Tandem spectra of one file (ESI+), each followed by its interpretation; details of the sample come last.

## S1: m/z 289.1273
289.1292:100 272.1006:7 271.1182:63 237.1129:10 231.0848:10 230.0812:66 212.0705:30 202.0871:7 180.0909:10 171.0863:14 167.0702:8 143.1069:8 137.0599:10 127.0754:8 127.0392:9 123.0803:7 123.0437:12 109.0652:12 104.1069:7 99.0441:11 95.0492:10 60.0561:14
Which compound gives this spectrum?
Precursor loses NH3 to 272.1006, H2O to 271.1182. Low-mass fragments fit 104.1069 C5H14NO+. Ranked ion formulas (unconfirmed): C14H17N4O3+ (83% of fragment height). Top candidate: [M+H]+ of C14H16N4O3. Retention time: 55 s.

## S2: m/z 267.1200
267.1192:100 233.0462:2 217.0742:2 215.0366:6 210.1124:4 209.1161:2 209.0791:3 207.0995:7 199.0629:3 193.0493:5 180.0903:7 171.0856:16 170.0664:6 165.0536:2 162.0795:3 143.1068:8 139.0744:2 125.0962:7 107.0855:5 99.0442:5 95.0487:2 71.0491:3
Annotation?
Precursor loses C2H4O2 to 207.0995. Fragments: 207.0995 C10H16NaO3+, 143.1068 C8H15O2+, 99.0442 C5H7O2+. Ion C12H20NaO5+, likely [M+Na]+ of C12H20O5; structure open. Retention time: 55 s.

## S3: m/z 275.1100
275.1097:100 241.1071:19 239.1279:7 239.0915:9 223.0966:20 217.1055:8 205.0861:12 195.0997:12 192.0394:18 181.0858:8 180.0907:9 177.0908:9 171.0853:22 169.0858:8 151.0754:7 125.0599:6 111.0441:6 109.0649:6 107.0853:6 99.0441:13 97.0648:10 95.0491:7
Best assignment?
Likely calcium adduct ion: CaC10H23N2O2S+. (p = 0.57). Retention time: 55 s.

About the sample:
Sample origin: Homo sapiens
Instrument: Q Exactive
Method: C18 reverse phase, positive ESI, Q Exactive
Material: oral cavity swab
Extract: ethanol-water (9:1)
Time: day 2
Accession: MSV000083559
